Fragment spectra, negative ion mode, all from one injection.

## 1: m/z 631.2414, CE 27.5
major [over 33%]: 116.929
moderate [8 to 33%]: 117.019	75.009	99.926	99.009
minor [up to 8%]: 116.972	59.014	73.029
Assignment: Fragments with one fitting formula: 117.019 C4H5O4-, 99.009 C4H3O3-, 75.009 C2H3O3-. Formula: undetermined. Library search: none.

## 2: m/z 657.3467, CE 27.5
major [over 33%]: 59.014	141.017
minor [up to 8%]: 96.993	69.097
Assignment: Fragments with one fitting formula: 59.014 C2H3O2-. Formula: undetermined. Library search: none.

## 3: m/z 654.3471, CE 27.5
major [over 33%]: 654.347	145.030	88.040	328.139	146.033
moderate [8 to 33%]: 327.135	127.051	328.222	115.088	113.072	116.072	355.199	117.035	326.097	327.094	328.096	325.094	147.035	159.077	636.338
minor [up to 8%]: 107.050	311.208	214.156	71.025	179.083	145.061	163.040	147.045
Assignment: Mass differences fit H2O to 636.338. Fragments with one fitting formula: 127.051 C5H7N2O2-, 115.088 C5H11N2O-, 88.040 C3H6NO2-. Ranked ion formulas (unconfirmed): C29H48N7O10- (96% of fragment height). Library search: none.

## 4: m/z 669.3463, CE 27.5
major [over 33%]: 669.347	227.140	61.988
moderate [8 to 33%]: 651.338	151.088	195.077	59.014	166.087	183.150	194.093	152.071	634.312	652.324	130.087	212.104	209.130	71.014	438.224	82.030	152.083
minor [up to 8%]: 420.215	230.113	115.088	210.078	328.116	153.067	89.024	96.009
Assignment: Mass differences fit H2O to 651.338. Fragments with one fitting formula: 152.071 C8H10NO2-, 151.088 C8H11N2O-, 59.014 C2H3O2-. Ranked ion formulas (unconfirmed): C30H49N6O11- (95% of fragment height). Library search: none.

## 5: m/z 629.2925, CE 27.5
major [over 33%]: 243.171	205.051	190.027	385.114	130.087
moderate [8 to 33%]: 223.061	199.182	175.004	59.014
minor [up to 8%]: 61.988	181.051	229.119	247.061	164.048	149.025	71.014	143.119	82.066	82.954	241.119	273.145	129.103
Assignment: Ranked ion formulas (unconfirmed): C29H45N2O13- (98% of fragment height). Top candidate: [M-H]- of C29H46N2O13. Assuming C29H45N2O13-: assigned ions: 385.114 C17H21O10-, 243.171 C12H23N2O3-, 205.051 C11H9O4-, 130.087 C6H12NO2-. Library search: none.

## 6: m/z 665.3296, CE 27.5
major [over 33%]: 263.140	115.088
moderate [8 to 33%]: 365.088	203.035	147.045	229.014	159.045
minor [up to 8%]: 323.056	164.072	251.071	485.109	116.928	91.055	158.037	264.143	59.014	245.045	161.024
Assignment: Fragments with one fitting formula: 115.088 C5H11N2O-. Ranked ion formulas (unconfirmed): C33H49N2O12- (90% of fragment height). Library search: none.

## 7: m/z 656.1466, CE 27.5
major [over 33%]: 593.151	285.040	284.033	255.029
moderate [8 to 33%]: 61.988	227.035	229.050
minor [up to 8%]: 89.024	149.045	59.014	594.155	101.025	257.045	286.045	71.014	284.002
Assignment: Fragments with one fitting formula: 89.024 C3H5O3-, 59.014 C2H3O2-. Formula: undetermined. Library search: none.

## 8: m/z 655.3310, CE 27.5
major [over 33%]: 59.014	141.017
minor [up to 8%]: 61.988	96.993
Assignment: Fragments with one fitting formula: 59.014 C2H3O2-. Formula: undetermined. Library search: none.

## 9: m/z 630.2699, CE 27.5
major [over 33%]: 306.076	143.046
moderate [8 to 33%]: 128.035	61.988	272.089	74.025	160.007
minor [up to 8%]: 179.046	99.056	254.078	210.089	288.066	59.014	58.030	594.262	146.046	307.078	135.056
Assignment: Assigned ions: 306.076 C10H16N3O6S-, 272.089 C10H14N3O6-, 143.046 C5H7N2O3-, 128.035 C5H6NO3-. Best ion formula, uncertain: C28H44N3O11S-. Likely class: Carboxylic acids and derivatives.

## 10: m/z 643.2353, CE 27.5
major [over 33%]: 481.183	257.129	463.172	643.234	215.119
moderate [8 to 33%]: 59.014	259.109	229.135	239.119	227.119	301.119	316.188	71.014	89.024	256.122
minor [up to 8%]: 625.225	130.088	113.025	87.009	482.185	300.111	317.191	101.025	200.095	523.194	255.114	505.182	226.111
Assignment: Mass differences fit C6H10O5 to 481.183, C6H12O6 to 463.172. Fragments with one fitting formula: 89.024 C3H5O3-, 71.014 C3H3O2-, 59.014 C2H3O2-. Formula: undetermined. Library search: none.

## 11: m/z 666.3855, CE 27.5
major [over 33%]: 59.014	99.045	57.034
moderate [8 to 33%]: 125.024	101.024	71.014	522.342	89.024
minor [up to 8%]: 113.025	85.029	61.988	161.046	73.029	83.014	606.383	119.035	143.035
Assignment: Assigned ions: 99.045 C5H7O2-, 59.014 C2H3O2-. Best ion formula, uncertain: C35H56NO11-.

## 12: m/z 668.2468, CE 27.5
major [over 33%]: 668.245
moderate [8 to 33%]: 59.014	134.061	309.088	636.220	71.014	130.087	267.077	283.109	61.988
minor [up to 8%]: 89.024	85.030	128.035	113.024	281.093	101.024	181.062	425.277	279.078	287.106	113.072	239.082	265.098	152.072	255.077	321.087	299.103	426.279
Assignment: Assigned ions: 309.088 C17H13N2O4-, 134.061 C8H8NO-, 59.014 C2H3O2-. Best ion formula, uncertain: C33H38N3O12-.

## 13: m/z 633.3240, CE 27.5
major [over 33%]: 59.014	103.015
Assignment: Fragments with one fitting formula: 59.014 C2H3O2-. Ranked ion formulas (unconfirmed): C29H49N2O13- (90% of fragment height). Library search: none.

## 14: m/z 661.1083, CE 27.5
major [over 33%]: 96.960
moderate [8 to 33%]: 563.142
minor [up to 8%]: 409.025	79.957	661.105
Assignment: Ranked ion formulas (unconfirmed): C26H29O18S- (94% of fragment height). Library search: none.

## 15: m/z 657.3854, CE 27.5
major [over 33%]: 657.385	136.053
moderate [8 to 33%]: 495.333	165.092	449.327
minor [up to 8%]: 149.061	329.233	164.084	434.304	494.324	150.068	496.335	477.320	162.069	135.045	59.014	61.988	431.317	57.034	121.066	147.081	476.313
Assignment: Mass differences fit C6H10O5 to 495.333. Main product ions: 495.333 C28H47O7-, 449.327 C27H45O5-, 329.233 C18H33O5-, 165.092 C10H13O2-, 149.061 C9H9O2-, 135.045 C8H7O2-. Likely formula C34H58O12 ([M-H]-, ion C34H57O12-).

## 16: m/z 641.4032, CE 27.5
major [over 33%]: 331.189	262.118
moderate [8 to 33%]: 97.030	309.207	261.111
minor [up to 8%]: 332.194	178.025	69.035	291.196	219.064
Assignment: Fragments with one fitting formula: 97.030 C5H5O2-. Formula: undetermined. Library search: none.

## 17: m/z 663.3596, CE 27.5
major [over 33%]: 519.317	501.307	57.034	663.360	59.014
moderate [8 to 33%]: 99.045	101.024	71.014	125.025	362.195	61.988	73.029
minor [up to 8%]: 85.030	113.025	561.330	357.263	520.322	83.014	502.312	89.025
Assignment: Mass differences fit C6H10O5 to 501.307. Main product ions: 519.317 C26H47O10-, 501.307 C26H45O9-, 59.014 C2H3O2-, 57.034 C3H5O-. Likely formula C32H56O14 ([M-H]-, ion C32H55O14-).

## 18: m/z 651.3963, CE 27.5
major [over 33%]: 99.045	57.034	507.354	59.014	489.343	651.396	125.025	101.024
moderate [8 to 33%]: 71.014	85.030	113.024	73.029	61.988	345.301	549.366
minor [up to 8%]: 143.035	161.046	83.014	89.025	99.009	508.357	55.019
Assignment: Mass differences fit C6H10O5 to 489.343. Ranked ion formulas (unconfirmed): C32H59O13- (95% of fragment height). Assuming C32H59O13-: main product ions: 507.354 C26H51O9-, 99.045 C5H7O2-, 57.034 C3H5O-. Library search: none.

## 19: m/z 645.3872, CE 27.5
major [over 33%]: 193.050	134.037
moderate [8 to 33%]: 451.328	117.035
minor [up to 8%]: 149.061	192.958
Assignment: Ranked ion formulas (unconfirmed): C34H53N4O8- (89% of fragment height). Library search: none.

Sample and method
Source given for the study: Pinellia ternata
Instrument: Q Exactive
Data set: Reference metabolome of Pinellia ternata, several tissues, redundant spectra removed
